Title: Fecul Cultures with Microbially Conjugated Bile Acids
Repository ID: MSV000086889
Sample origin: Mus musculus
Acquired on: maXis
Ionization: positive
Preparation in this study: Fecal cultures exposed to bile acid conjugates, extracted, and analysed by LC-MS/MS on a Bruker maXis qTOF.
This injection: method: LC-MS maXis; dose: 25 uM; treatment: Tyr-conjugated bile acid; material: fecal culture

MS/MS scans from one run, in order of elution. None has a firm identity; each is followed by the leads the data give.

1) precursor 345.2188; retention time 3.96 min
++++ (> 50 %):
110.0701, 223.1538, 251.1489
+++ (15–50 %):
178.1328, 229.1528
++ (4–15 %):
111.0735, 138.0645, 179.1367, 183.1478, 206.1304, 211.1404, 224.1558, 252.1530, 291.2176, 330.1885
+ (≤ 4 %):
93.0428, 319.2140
Reads as magnesium adduct ion (MgC13H34N2O5Na+).

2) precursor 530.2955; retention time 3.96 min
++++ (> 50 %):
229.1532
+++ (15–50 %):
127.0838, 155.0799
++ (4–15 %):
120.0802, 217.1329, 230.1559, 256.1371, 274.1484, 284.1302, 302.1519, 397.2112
[M+H]+ of C27H39N5O6; a weak lead is CCC(C)C(NC(=O)C1CCCN1C(=O)C(Cc1ccccc1)NC(=O)C1CCCN1C(=O)CN)C(=O)O or something close to it.
Peak formulas, by exact mass: 274.1484 C10H20N5O4+; 256.1371 C10H18N5O3+; 229.1532 C11H21N2O3+; 155.0799 C7H11N2O2+; 120.0802 C8H10N+
Structure candidates for C27H39N5O6 [M+H]+, most likely first: CCC(C)C(NC(=O)C1CCCN1C(=O)C(Cc1ccccc1)NC(=O)C1CCCN1C(=O)CN)C(=O)O, p=29%; CC(C)CC(NC(=O)C1CCCN1C(=O)C(Cc1ccccc1)NC(=O)C1CCCN1C(=O)CN)C(=O)O, p=17%; none of these, p=54%

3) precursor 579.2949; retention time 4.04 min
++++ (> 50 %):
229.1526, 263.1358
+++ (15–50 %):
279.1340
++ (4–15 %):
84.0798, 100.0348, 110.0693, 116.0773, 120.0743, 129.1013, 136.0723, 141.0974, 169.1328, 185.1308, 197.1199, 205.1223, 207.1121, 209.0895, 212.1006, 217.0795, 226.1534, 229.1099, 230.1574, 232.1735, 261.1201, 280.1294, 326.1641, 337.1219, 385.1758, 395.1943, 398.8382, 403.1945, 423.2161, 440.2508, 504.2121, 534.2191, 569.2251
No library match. Formula: undetermined. By mass alone: 169.1328 C9H17N2O+, 129.1013 C6H13N2O+, 110.0693 C5H8N3+, 84.0798 C5H10N+.

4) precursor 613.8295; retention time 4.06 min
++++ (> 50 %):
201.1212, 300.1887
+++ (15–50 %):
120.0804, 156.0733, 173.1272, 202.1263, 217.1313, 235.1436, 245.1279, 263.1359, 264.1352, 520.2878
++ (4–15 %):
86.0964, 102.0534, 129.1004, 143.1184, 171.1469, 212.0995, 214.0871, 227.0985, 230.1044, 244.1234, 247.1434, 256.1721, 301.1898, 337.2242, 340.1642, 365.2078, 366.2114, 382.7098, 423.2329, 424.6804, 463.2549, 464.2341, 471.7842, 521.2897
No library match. Formula: undetermined. By mass alone: 120.0804 C8H10N+, 86.0964 C5H12N+.

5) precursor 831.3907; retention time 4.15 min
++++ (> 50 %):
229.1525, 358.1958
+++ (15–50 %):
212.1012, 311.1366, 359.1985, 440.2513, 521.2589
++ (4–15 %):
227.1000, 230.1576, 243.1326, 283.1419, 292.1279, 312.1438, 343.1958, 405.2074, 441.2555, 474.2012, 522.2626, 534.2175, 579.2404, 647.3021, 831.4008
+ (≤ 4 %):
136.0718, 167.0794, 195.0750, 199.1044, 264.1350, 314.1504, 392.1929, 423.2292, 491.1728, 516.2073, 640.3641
Ion formula probably C43H55N6O11+.
Peak formulas, by exact mass: 534.2175 C29H32N3O7+; 311.1366 C18H19N2O3+; 283.1419 C17H19N2O2+; 229.1525 C11H21N2O3+; 227.1000 C10H15N2O4+; 212.1012 C9H14N3O3+

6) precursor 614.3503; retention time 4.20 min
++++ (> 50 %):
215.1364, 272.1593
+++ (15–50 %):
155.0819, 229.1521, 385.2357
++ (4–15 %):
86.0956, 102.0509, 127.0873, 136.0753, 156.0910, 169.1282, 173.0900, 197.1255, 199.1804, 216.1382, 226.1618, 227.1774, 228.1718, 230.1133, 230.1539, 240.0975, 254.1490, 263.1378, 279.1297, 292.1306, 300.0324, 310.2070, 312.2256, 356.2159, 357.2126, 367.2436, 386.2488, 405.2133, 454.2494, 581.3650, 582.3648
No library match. Formula: undetermined. By mass alone: 173.0900 C7H13N2O3+, 86.0956 C5H12N+.

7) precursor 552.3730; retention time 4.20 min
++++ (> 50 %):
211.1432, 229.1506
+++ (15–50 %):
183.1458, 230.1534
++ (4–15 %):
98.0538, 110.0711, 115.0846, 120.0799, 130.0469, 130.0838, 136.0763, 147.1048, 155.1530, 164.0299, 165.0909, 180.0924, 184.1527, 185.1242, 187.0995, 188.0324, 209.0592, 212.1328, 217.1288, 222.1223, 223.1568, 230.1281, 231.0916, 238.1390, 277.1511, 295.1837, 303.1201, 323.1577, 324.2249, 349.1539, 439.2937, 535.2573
C28H50N5O6+; most likely C28H49N5O6 as [M+H]+. No structure assigned. Class: Carboxylic acids and derivatives.
Peak formulas, by exact mass: 324.2249 C17H30N3O3+; 323.1577 C16H23N2O5+; 295.1837 C12H27N2O6+; 277.1511 C15H21N2O3+; 222.1223 C11H16N3O2+; 212.1328 C5H18N5O4+; 188.0324 C10H6NO3+; 184.1527 C8H18N5+; 155.1530 C9H19N2+; 120.0799 C8H10N+; 115.0846 C5H11N2O+
Structure candidates for C28H49N5O6 [M+H]+, most likely first: CCC(C)C(N)C(=O)N1CCCC1C(=O)NC(C(=O)N1CCCC1C(=O)NC(C(=O)O)C(C)CC)C(C)CC (in silico), p=17%; none of these, p=83%

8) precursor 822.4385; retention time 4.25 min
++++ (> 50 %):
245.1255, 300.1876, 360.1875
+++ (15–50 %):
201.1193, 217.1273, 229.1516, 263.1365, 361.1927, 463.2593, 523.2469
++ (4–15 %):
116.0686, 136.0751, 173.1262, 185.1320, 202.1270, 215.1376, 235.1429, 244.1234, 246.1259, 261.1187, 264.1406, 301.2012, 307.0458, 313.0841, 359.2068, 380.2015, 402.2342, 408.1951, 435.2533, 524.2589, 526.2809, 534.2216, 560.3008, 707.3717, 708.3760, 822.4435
C42H60N7O10+; most likely C42H59N7O10 as [M+H]+. No structure assigned. Class: Carboxylic acids and derivatives.
Peak formulas, by exact mass: 526.2809 C24H40N5O8+; 301.2012 C19H27NO2+•; 300.1876 C14H26N3O4+; 263.1365 C14H19N2O3+; 245.1255 C14H17N2O2+; 244.1234 C5H18N5O6+; 235.1429 C13H19N2O2+; 229.1516 C11H21N2O3+; 217.1273 C8H17N4O3+; 215.1376 C10H19N2O3+; 202.1270 C7H16N5O2+; 173.1262 C8H17N2O2+; 136.0751 C8H10NO+; 116.0686 C5H10NO2+
Structure candidates for C42H59N7O10 [M+H]+, most likely first: CC(C)CC(NC(=O)C(N)CO)C(=O)NC(C(=O)NC(Cc1ccc(O)cc1)C(=O)N1CCCC1C(=O)NC(Cc1ccccc1)C(=O)N1CCCC1C(=O)O)C(C)C (in silico), p=11%; CCC(C)C(NC(=O)C(N)CO)C(=O)NC(C(=O)NC(Cc1ccc(O)cc1)C(=O)N1CCCC1C(=O)NC(Cc1ccccc1)C(=O)N1CCCC1C(=O)O)C(C)C (in silico), p=4%; none of these, p=85%

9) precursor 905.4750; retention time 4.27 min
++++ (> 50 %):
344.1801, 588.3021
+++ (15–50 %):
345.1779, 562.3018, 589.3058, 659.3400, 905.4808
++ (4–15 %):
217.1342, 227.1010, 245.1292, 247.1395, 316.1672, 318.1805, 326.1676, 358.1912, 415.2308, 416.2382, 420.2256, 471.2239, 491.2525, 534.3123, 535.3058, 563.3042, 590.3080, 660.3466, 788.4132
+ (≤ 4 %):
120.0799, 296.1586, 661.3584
[M+H]+ of C46H64N8O11; a weak lead is CC(NC(=O)C(NC(=O)C(N)Cc1ccccc1)C(C)C)C(=O)N1CCCC1C(=O)NC(Cc1ccccc1)C(=O)N1CCCC1C(=O)NC(CCC(=O)O)C(=O)NC(C(=O)O)C(C)C or something close to it. Class: Carboxylic acids and derivatives.
Peak formulas, by exact mass: 659.3400 C37H47N4O7+; 247.1395 C10H15N8+
Structure candidates for C46H64N8O11 [M+H]+, most likely first: CC(NC(=O)C(NC(=O)C(N)Cc1ccccc1)C(C)C)C(=O)N1CCCC1C(=O)NC(Cc1ccccc1)C(=O)N1CCCC1C(=O)NC(CCC(=O)O)C(=O)NC(C(=O)O)C(C)C, p=65%; none of these, p=35%

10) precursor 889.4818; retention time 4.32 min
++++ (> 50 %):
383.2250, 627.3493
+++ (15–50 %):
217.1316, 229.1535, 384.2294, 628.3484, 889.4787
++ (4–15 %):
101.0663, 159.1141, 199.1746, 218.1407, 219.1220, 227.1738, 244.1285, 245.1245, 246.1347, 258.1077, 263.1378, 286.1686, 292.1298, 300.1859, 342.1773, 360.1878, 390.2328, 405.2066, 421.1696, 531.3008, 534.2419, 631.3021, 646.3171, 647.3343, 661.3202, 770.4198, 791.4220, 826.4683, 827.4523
C46H65N8O10+; most likely C46H64N8O10 as [M+H]+. No structure assigned. This scan alone may not settle the call.
Peak formulas, by exact mass: 889.4787 C46H65N8O10+ precursor; 826.4683 C45H62N8O7+•; 791.4220 C42H59N6O9+; 661.3202 C30H45N8O9+; 646.3171 C35H44N5O7+; 631.3021 C30H43N6O9+; 628.3484 C29H50N5O10+; 342.1773 C19H24N3O3+; 300.1859 C9H26N5O6+; 292.1298 C19H18NO2+; 286.1686 C8H24N5O6+; 263.1378 C14H19N2O3+; 258.1077 C11H12N7O+; 244.1285 C11H14N7+; 229.1535 C11H21N2O3+; 227.1738 C12H23N2O2+; 219.1220 C11H15N4O+; 217.1316 C13H17N2O+
Structure candidates for C46H64N8O10 [M+H]+, most likely first: CCC(C)C(NC(=O)C1CCCN1C(=O)CNC(=O)C1CCCN1C(=O)C(Cc1ccccc1)NC(=O)C1CCCN1C(=O)C(Cc1ccc(O)cc1)NC(=O)C(N)C(C)C)C(=O)O, p=28%; none of these, p=72%

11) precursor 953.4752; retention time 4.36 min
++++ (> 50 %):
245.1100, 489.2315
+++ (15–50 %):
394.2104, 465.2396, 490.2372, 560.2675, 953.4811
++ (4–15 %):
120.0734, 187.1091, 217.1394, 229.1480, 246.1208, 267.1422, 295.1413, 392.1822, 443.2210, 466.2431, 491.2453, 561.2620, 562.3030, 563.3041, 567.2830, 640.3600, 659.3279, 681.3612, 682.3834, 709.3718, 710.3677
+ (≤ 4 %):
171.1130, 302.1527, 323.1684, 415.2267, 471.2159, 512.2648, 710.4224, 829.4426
Ion formula probably C50H65N8O11+.
Peak formulas, by exact mass: 295.1413 C18H19N2O2+; 246.1208 C13H16N3O2+; 245.1100 C10H17N2O5+; 217.1394 C7H17N6O2+; 187.1091 C13H15O+
Structure candidates for C50H64N8O11 [M+H]+, most likely first: CC(NC(=O)C(NC(=O)C(Cc1ccccc1)NC(=O)C(N)Cc1ccccc1)C(C)C)C(=O)N1CCCC1C(=O)NC(Cc1ccccc1)C(=O)N1CCCC1C(=O)NC(CCC(=O)O)C(=O)O (in silico), p=12%; none of these, p=88%

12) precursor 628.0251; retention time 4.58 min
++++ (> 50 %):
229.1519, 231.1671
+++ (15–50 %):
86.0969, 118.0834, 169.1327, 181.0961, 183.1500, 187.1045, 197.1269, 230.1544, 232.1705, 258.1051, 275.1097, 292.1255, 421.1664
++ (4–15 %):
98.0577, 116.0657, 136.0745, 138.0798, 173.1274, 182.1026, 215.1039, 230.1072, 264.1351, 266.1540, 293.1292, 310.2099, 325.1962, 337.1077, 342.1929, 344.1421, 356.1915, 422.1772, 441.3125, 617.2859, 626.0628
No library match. Formula: undetermined. By mass alone: 169.1327 C9H17N2O+, 136.0745 C8H10NO+.

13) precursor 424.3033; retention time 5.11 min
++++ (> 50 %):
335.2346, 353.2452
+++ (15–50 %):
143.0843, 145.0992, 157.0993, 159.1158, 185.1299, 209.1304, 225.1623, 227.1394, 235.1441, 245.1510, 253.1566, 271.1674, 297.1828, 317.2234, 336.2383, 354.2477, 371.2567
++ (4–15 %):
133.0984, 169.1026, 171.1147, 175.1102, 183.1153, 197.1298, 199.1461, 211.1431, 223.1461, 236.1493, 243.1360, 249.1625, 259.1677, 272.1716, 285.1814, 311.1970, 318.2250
[M+NH4]+ of C24H38O5; best candidate, uncertain: 7-Ketodeoxycholic acid, CC(CCC(=O)O)C1CCC2C3C(=O)CC4CC(O)CCC4(C)C3CC(O)C12C.
Peak formulas, by exact mass: 353.2452 C24H33O2+; 335.2346 C24H31O+; 311.1970 C21H27O2+; 227.1394 C16H19O+; 225.1623 C17H21+; 223.1461 C17H19+; 209.1304 C16H17+; 199.1461 C15H19+; 197.1298 C15H17+; 185.1299 C14H17+; 183.1153 C14H15+; 175.1102 C12H15O+; 171.1147 C13H15+; 159.1158 C12H15+; 157.0993 C12H13+; 145.0992 C11H13+; 143.0843 C11H11+
Structure candidates for C24H38O5 [M+NH4]+, most likely first: 7-Ketodeoxycholic acid, CC(CCC(=O)O)C1CCC2C3C(=O)CC4CC(O)CCC4(C)C3CC(O)C12C, p=65%; none of these, p=35%

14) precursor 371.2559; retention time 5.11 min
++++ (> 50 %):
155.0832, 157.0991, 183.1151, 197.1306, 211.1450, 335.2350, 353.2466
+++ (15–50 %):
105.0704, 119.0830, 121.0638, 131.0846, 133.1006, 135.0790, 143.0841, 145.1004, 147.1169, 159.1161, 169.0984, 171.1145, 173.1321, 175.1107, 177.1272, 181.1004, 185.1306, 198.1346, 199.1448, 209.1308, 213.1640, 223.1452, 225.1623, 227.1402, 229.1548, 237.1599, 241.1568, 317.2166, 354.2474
[M+H-2H2O]+ of C24H38O5; a weak lead is 3-Dehydrocholic acid, CC(CCC(=O)O)C1CCC2C3C(O)CC4CC(=O)CCC4(C)C3CC(O)C12C or something close to it. Class: Steroids and steroid derivatives.
Peak formulas, by exact mass: 335.2350 C24H31O+; 241.1568 C17H21O+; 237.1599 C18H21+; 227.1402 C16H19O+; 225.1623 C17H21+; 223.1452 C17H19+; 211.1450 C16H19+; 209.1308 C16H17+; 197.1306 C15H17+; 185.1306 C14H17+; 183.1151 C14H15+; 175.1107 C12H15O+; 171.1145 C13H15+; 159.1161 C12H15+; 157.0991 C12H13+; 155.0832 C12H11+; 145.1004 C11H13+; 143.0841 C11H11+; 135.0790 C9H11O+; 133.1006 C10H13+; 131.0846 C10H11+; 121.0638 C8H9O+
Structure candidates for C24H38O5 [M+H-2H2O]+, most likely first: 3-Dehydrocholic acid, CC(CCC(=O)O)C1CCC2C3C(O)CC4CC(=O)CCC4(C)C3CC(O)C12C, p=19%; none of these, p=81%

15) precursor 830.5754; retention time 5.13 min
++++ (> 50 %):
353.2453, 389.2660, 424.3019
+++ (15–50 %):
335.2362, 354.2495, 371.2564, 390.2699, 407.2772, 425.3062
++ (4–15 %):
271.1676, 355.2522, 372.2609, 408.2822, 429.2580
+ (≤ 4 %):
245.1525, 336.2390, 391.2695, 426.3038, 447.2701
[2M+NH4]+ of C24H38O5; best candidate, uncertain: 3-alpha-7-beta-12-keto, CC(CCC(=O)O)C1CCC2C3C(O)CC4CC(O)CCC4(C)C3CC(=O)C12C. Another ion of the same compound would help confirm this.
Peak formulas, by exact mass: 429.2580 C26H37O5+; 424.3019 C24H42NO5+; 389.2660 C24H37O4+; 371.2564 C27H33N+•; 353.2453 C24H33O2+; 271.1676 C18H23O2+

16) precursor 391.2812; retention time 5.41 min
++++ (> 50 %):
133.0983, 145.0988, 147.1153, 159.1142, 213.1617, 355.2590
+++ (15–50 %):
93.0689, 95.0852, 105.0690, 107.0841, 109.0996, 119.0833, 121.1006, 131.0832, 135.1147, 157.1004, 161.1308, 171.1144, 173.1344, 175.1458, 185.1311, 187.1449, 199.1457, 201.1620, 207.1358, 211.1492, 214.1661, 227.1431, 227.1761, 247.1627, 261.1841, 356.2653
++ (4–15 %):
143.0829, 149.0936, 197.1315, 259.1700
C24H39O4+; most likely C24H38O4 as [M+H]+. No structure assigned.
Peak formulas, by exact mass: 355.2590 C24H35O2+; 227.1761 C17H23+; 213.1617 C16H21+; 207.1358 C13H19O2+; 201.1620 C15H21+; 199.1457 C15H19+; 197.1315 C15H17+; 185.1311 C14H17+; 175.1458 C13H19+; 171.1144 C13H15+; 161.1308 C12H17+; 159.1142 C12H15+; 157.1004 C12H13+; 149.0936 C10H13O+; 147.1153 C11H15+; 145.0988 C11H13+; 135.1147 C10H15+; 131.0832 C10H11+; 121.1006 C9H13+; 109.0996 C8H13+; 107.0841 C8H11+; 105.0690 C8H9+; 95.0852 C7H11+; 93.0689 C7H9+
Structure candidates, most likely first: CC(CCC(=O)O)C1CCC2C3CC(=O)C4CC(O)CCC4(C)C3CCC12C as [M+H]+, p=16%; 3beta,7beta-Dihydroxychol-5-en-24-oic Acid, CC(CCC(=O)O)C1CCC2C3C(O)C=C4CC(O)CCC4(C)C3CCC12C as [M+H]+, p=6%; Muricholic acid, CC(CCC(=O)O)C1CCC2C3C(O)C(O)C4CC(O)CCC4(C)C3CCC12C as [M+H-H2O]+, p=4%; 12alpha-hydroxy-3-oxo-5beta-cholan-24-oate, CC(CCC(=O)O)C1CCC2C3CCC4CC(=O)CCC4(C)C3CC(O)C12C as [M+H]+, p=4%; none of these, p=70%
